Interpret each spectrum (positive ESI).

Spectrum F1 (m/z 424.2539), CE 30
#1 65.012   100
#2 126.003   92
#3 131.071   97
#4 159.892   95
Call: Tentative composition C19H38NO9+. Another ion of the same compound would help confirm this. Much of the strong signal is not assigned to this ion. Retention time: 0.2 min.

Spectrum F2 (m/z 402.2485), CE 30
#1 87.928   52
#2 88.112   86 = C5H14N+
#3 99.044   47 = C5H7O2+
#4 102.128   100 = C6H16N+
#5 109.066   57
Call: Tentative composition C20H36NO7+. Another ion of the same compound would help confirm this. Confidence 0.80. The spectrum may be mixed. Retention time: 0.3 min.

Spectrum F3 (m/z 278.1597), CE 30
#1 74.098   20
#2 97.065   50 = C6H9O+
#3 115.075   100 = C6H11O2+
#4 250.781   22
Call: Tentative composition C12H24NO6+. Confidence 0.87. Retention time: 0.2 min.

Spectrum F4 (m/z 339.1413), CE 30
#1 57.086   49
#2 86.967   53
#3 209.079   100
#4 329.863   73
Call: Tentative composition C15H24NaO7+. A better scan would help confirm this. Much of the strong signal is not assigned to this ion. The spectrum may be mixed. Retention time: 0.2 min.

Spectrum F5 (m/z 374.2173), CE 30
#1 63.963   33
#2 88.112   100 = C5H14N+
#3 159.843   31
#4 169.086   40 = C9H13O3+
Call: Tentative composition C18H32NO7+. A better scan would help confirm this. Confidence 0.73. The spectrum may be mixed. Retention time: 0.3 min.

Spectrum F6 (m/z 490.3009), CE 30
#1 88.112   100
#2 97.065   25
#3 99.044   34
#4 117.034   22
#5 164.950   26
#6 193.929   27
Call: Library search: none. Formula: undetermined. By mass alone: 99.044 C5H7O2+, 97.065 C6H9O+, 88.112 C5H14N+. The spectrum may be mixed. Retention time: 0.2 min.

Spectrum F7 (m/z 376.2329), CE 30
#1 52.014   42
#2 59.061   36
#3 73.065   40 = C4H9O+
#4 88.112   100 = C5H14N+
#5 97.065   97 = C6H9O+
#6 99.044   74 = C5H7O2+
#7 101.060   52 = C5H9O2+
#8 102.103   34
#9 113.060   48 = C6H9O2+
#10 115.075   47 = C6H11O2+
Call: Tentative composition C18H34NO7+. A better scan would help confirm this. Confidence 0.86. Retention time: 0.2 min.

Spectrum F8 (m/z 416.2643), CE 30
#1 59.061   27
#2 65.924   26
#3 65.929   24
#4 88.112   100 = C5H14N+
#5 116.982   25 = C3HO5+
#6 341.423   25
Call: Tentative composition C21H38NO7+. A better scan would help confirm this. Confidence 0.81. The spectrum may be mixed. Retention time: 0.2 min.

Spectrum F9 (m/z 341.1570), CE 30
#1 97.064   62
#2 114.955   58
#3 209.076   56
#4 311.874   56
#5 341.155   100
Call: Tentative composition C15H26NaO7+. A better scan would help confirm this. The spectrum may be mixed. Retention time: 0.2 min.

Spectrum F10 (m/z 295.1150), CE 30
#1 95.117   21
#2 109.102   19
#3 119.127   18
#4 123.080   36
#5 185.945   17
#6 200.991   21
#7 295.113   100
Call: Composition C13H20NaO6+; not identified further. Another ion of the same compound would help confirm this. The spectrum may be mixed. Retention time: 0.2 min.

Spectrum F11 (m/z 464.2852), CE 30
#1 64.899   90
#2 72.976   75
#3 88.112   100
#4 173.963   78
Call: Tentative composition C22H42NO9+. Another ion of the same compound would help confirm this. Much of the strong signal is not assigned to this ion. Retention time: 0.3 min.

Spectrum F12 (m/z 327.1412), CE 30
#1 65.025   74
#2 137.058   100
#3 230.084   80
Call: Tentative composition C14H24NaO7+. Another ion of the same compound would help confirm this. The spectrum may be mixed. Retention time: 0.2 min.

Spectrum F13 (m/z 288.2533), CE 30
#1 88.075   30 = C4H10NO+
#2 106.086   100 = C4H12NO2+
#3 113.060   31 = C6H9O2+
#4 115.088   17
#5 227.199   21 = C14H27O2+ (C2H7NO lost)
#6 288.253   27 = precursor
Call: [M+H]+ of C16H33NO3; a weak lead is Lauryl diethanolamide, CCCCCCCCCCCC(=O)N(CCO)CCO or something close to it. Confidence 0.64. The spectrum may be mixed. Retention time: 0.2 min.
Possible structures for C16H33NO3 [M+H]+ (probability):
- Lauryl diethanolamide, CCCCCCCCCCCC(=O)N(CCO)CCO, p=32%
- something else, p=68%

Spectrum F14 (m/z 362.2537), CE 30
#1 57.034   44 = C3H5O+
#2 88.996   26
#3 97.065   79 = C6H9O+
#4 99.044   100 = C5H7O2+
#5 101.059   74 = C5H9O2+
#6 104.992   43
#7 113.059   65 = C6H9O2+
#8 125.070   30
#9 131.069   34 = C6H11O3+
#10 160.984   32
#11 221.913   30
Call: Tentative composition C18H36NO6+. Confidence 0.62. The spectrum may be mixed. Retention time: 0.2 min.

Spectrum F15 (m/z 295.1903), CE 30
#1 99.045   78 = C5H7O2+
#2 114.973   74
#3 121.101   71 = C9H13+
#4 123.081   100 = C8H11O+
#5 188.150   77
Call: Tentative composition C17H27O4+. Confidence 0.84. The spectrum may be mixed. Retention time: 0.2 min.

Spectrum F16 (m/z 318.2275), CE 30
#1 63.065   17
#2 66.084   19
#3 97.065   68 = C6H9O+
#4 99.044   100 = C5H7O2+
#5 101.059   28 = C5H9O2+
#6 113.059   18 = C6H9O2+
#7 115.076   23 = C6H11O2+
#8 123.080   25 = C8H11O+
#9 157.086   37 = C8H13O3+
#10 165.092   23 = C10H13O2+
#11 303.725   18
Call: Tentative composition C16H32NO5+. Confidence 0.83. The spectrum may be mixed. Retention time: 0.2 min.

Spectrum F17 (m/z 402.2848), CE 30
#1 67.901   45
#2 88.112   100 = C5H14N+
#3 96.029   45 = CH6NO4+
#4 102.128   55 = C6H16N+
Call: Tentative composition C21H40NO6+. Confidence 0.68. The spectrum may be mixed. Retention time: 0.2 min.

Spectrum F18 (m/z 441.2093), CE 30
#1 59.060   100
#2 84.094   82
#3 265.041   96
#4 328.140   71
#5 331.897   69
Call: Composition C20H34NaO9+; not identified further. Another ion of the same compound would help confirm this. Much of the strong signal is not assigned to this ion. Retention time: 0.2 min.

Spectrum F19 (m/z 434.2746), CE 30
#1 57.012   45
#2 88.112   100 = C5H14N+
#3 97.065   87 = C6H9O+
#4 234.819   44
#5 402.257   49
Call: Tentative composition C21H40NO8+. A better scan would help confirm this. Confidence 0.80. The spectrum may be mixed. Retention time: 0.3 min.

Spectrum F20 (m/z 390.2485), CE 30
#1 57.935   54
#2 88.112   100 = C5H14N+
#3 149.024   89 = C8H5O3+
#4 169.086   81 = C9H13O3+
Call: Tentative composition C19H36NO7+. A better scan would help confirm this. Confidence 0.85. Retention time: 0.2 min.

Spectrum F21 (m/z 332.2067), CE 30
#1 88.112   100 = C5H14N+
#2 96.861   56
#3 100.016   54
#4 111.080   57 = C7H11O+
#5 169.086   94 = C9H13O3+
#6 231.782   56
#7 311.260   55
Call: Tentative composition C16H30NO6+. A better scan would help confirm this. Confidence 0.89. Retention time: 0.2 min.

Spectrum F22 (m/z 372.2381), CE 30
#1 52.067   27
#2 66.050   25
#3 88.112   100 = C5H14N+
#4 97.059   30
Call: Tentative composition C19H34NO6+. Another ion of the same compound would help confirm this. Confidence 0.80. The spectrum may be mixed. Retention time: 0.2 min.

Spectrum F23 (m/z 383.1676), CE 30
#1 121.062   82 = C6H10NaO+
#2 123.042   84 = C5H8NaO2+
#3 123.080   100 = C8H11O+
#4 169.861   63
#5 318.161   81
Call: Ion C17H28NaO8+, likely [M+Na]+ of C17H28O8; structure open. Another ion of the same compound would help confirm this. Confidence 0.72. The spectrum may be mixed. Retention time: 0.2 min.

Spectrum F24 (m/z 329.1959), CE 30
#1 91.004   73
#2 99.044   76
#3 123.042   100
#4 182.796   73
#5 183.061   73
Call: Tentative composition C17H29O6+. Another ion of the same compound would help confirm this. Much of the strong signal is not assigned to this ion. The spectrum may be mixed. Retention time: 0.2 min.

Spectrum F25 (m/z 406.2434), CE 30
#1 79.872   47
#2 88.112   100 = C5H14N+
#3 98.907   38
#4 109.065   43 = C7H9O+
#5 244.242   40
Call: Tentative composition C19H36NO8+. A better scan would help confirm this. Confidence 0.70. Retention time: 0.2 min.

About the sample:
Organism: Caenorhabditis elegans
Instrument: Thermo Orbitrap ID-X Tribrid
Run details: time: day 1 adult; medium: NGM plates with OP50, 51 mM NaCl; method: positive mode lipidomics, C18; material: whole worms (day 1 adults); genotype: wild type; sample source: C.Elegans tissue
Data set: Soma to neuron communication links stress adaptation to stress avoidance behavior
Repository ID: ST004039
